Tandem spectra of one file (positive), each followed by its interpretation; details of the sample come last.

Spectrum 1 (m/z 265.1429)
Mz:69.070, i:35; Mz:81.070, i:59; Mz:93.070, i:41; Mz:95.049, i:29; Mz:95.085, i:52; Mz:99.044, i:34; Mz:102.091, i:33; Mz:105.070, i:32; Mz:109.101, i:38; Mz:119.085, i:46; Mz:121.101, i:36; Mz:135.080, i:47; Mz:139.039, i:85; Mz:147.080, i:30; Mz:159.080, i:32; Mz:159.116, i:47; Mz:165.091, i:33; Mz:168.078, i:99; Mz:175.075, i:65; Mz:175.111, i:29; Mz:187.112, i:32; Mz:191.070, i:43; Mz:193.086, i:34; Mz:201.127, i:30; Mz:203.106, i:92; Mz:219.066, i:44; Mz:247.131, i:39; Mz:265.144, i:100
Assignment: Neutral losses: CH2O2 + H2O to 201.127, C6H10O4 to 119.085. C15H21O4+; most likely C15H20O4 as [M+H]+. No structure assigned. tR 2.4 min.

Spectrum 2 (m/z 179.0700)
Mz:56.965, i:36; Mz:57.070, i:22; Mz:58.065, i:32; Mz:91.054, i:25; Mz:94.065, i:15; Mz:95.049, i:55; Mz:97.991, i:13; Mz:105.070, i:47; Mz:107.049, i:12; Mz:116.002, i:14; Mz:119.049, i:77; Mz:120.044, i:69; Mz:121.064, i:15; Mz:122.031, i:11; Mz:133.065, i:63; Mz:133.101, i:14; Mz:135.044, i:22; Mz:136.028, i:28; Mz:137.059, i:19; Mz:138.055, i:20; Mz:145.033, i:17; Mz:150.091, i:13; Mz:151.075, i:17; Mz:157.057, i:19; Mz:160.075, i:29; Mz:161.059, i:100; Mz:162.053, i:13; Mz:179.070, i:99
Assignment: Neutral losses: H2O to 161.059, CH2O2 to 133.065, C2H4O2 to 119.049, C2H2O3 to 105.070. C10H11O3+; most likely C10H10O3 as [M+H]+. No structure assigned. tR 2.4 min.

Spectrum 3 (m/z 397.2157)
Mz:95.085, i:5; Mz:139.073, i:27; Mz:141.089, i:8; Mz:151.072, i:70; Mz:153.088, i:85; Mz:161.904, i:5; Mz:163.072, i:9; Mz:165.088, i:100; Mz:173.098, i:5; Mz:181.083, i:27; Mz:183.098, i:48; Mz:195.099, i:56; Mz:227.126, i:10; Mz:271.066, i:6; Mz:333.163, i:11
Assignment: By mass alone: 95.085 C7H11+. tR 2.4 min.

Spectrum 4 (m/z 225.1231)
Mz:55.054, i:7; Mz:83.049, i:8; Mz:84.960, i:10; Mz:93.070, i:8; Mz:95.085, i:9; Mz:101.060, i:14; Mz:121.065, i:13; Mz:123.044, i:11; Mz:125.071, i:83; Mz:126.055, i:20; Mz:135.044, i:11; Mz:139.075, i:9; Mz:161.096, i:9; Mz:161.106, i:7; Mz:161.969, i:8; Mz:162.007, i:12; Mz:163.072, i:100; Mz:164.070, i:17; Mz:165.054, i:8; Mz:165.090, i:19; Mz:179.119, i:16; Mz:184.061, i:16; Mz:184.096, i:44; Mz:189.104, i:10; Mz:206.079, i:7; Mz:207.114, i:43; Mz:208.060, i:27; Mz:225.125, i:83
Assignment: Neutral losses: CH2O2 to 179.119. By mass alone: 126.055 C6H8NO2+, 125.071 C6H9N2O+, 123.044 C7H7O2+, 121.065 C8H9O+, 101.060 C5H9O2+. tR 2.5 min.

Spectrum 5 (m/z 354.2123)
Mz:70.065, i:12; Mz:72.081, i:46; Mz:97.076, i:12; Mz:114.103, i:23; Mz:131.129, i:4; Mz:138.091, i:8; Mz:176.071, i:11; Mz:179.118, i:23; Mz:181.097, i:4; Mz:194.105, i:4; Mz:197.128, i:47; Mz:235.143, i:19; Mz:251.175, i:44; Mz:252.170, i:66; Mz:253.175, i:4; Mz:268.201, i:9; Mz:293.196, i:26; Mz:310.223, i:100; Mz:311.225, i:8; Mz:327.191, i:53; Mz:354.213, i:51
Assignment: Neutral losses: CO2 to 310.223. Fragment formulas: 310.223 C15H28N5O2+, 252.170 C13H22N3O2+, 197.128 C10H17N2O2+. Tentative composition C16H28N5O4+. tR 2.5 min.

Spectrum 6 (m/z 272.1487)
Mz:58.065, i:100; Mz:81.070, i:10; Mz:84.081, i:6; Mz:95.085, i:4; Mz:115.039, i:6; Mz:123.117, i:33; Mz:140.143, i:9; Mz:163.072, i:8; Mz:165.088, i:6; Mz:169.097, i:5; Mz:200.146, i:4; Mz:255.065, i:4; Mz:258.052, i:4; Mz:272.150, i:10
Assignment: Tentative composition C13H22NO5+. This scan alone may not settle the call. tR 2.5 min.

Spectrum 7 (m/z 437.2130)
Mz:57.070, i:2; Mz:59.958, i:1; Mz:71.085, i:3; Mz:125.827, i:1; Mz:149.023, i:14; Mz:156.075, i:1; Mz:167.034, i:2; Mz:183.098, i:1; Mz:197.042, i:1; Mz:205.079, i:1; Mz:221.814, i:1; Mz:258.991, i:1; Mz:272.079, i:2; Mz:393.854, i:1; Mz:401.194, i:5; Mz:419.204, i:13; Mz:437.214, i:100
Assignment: C21H34NaO8+; most likely C21H34O8 as [M+Na]+. No structure assigned. tR 2.5 min.

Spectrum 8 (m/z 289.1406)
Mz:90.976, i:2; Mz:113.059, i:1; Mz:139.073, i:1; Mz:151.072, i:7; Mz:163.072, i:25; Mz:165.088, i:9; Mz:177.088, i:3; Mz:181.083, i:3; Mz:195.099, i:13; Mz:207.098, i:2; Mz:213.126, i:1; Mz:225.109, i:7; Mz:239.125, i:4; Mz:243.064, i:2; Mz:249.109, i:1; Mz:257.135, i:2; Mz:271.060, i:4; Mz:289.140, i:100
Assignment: Main product ions: 225.109 C10H18NaO4+, 195.099 C9H16NaO3+, 165.088 C8H14NaO2+, 163.072 C8H12NaO2+. C15H22NaO4+; most likely C15H22O4 as [M+Na]+. No structure assigned. tR 2.6 min.

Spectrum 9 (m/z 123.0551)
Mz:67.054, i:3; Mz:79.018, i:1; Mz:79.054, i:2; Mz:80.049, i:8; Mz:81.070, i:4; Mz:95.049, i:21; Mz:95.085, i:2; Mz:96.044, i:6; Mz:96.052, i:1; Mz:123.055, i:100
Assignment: Neutral losses: HCN to 96.044, HNCO to 80.049. Ion formula C6H7N2O+; adduct and structure open. tR 2.7 min.

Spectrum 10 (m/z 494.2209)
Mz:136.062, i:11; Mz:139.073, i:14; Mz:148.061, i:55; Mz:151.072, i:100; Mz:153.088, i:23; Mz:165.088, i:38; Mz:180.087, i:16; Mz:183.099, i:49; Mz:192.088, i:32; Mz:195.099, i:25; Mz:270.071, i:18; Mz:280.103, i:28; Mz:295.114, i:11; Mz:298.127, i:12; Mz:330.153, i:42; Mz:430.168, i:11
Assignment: Tentative composition C22H32N5O8+. This spectrum alone may not be enough to confirm it. tR 2.7 min.

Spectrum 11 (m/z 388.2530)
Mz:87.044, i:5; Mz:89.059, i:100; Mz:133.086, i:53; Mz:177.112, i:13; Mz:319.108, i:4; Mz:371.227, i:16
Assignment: Neutral losses: NH3 to 371.227. Fragments: 371.227 C16H35O9+, 177.112 C8H17O4+, 133.086 C6H13O3+, 89.059 C4H9O2+, 87.044 C4H7O2+. Likely Octaethylene glycol, OCCOCCOCCOCCOCCOCCOCCOCCO (C16H34O9, [M+NH4]+). tR 2.7 min.
Ranked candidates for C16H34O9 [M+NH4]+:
- Octaethylene glycol, OCCOCCOCCOCCOCCOCCOCCOCCO (0.90)
- not listed (0.10)

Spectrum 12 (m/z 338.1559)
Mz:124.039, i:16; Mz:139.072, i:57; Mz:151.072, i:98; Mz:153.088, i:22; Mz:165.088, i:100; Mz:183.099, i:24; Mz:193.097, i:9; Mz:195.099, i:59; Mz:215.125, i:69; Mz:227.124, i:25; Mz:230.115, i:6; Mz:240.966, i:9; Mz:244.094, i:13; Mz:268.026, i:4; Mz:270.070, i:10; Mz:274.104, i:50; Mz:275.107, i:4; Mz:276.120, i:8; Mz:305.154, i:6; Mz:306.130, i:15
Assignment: Neutral losses: CH4O to 306.130. Tentative composition C15H25NNaO6+. This scan alone may not settle the call. tR 2.7 min.

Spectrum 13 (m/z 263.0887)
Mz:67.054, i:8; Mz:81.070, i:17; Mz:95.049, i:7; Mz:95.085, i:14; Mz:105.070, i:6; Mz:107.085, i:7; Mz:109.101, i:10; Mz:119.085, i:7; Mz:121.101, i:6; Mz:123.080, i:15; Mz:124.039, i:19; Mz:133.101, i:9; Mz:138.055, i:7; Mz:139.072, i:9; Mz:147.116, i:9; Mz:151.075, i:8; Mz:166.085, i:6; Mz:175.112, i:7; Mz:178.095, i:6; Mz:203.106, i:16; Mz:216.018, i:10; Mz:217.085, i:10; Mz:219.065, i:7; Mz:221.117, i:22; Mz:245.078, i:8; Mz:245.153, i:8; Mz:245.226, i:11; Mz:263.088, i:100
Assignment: Neutral losses: H2O to 245.078. C12H16NaO5+; most likely C12H16O5 as [M+Na]+. No structure assigned. This scan alone may not settle the call. tR 2.7 min.

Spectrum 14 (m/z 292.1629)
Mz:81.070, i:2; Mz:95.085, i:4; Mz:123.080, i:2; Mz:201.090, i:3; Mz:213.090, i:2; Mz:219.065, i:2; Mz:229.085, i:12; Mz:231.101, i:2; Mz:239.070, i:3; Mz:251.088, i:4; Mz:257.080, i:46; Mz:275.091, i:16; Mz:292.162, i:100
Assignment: Tentative composition C13H23N3NaO3+. This ion alone may not settle the call. tR 2.7 min.

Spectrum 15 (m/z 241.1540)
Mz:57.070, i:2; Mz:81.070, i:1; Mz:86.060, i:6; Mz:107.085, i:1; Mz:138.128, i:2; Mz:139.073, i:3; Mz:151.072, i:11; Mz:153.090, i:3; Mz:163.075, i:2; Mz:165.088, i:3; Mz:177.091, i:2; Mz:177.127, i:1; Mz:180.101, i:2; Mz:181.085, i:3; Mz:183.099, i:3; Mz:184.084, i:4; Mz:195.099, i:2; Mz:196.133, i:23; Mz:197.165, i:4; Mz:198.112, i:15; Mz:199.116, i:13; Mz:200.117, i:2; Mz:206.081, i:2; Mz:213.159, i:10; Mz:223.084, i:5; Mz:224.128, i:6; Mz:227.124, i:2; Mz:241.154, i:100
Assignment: Neutral losses: NH3 to 224.128, CO to 213.159, CO2 to 197.165, CH3NO to 196.133. Tentative composition C12H21N2O3+. tR 2.9 min.

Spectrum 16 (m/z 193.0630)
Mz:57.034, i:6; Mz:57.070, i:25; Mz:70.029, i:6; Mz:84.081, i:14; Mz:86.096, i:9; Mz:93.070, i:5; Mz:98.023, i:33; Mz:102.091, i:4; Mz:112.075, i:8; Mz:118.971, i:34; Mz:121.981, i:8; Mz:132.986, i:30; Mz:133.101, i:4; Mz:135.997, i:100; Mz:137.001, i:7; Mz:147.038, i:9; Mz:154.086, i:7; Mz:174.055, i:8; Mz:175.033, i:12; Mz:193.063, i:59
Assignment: By mass alone: 112.075 C6H10NO+, 86.096 C5H12N+, 84.081 C5H10N+, 70.029 C3H4NO+, 57.070 C4H9+. tR 3.0 min.

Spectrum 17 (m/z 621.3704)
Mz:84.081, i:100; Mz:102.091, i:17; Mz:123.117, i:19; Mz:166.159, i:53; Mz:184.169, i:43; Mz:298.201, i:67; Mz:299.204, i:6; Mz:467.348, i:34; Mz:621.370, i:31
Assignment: By mass alone: 166.159 C11H20N+, 123.117 C9H15+, 102.091 C5H12NO+, 84.081 C5H10N+. Commonly read as 84.081 (lysine or pipecolate immonium), though other structures fit. tR 3.0 min.

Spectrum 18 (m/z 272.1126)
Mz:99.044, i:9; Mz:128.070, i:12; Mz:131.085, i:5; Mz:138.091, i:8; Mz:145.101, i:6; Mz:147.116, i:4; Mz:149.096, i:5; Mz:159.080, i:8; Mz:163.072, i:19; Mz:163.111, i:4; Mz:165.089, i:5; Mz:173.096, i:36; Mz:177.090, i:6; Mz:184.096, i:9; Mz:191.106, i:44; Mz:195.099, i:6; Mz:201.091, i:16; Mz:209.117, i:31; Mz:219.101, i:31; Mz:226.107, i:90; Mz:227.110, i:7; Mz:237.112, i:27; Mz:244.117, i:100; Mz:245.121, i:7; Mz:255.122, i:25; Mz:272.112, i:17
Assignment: Neutral losses: CO to 244.117, CH2O2 to 226.107. Tentative composition C12H18NO6+. This scan alone may not settle the call. tR 3.0 min.

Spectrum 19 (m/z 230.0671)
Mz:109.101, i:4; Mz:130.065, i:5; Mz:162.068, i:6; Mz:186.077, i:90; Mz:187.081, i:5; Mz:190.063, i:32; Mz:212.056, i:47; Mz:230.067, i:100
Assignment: Neutral losses: H2O to 212.056, CO2 to 186.077. Tentative composition C10H8N5O2+. tR 3.0 min.
Ranked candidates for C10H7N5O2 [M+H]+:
- Fusatinic acid, O=C(O)c1ccn(-c2ncnc3nc[nH]c23)c1 (0.38)
- not listed (0.62)

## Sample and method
Source: Alternaria
MS platform: Q Exactive
Sample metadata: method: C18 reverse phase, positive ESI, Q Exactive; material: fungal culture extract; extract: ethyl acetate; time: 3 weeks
Project: Chemical and Genetic Fungal Diversity
MassIVE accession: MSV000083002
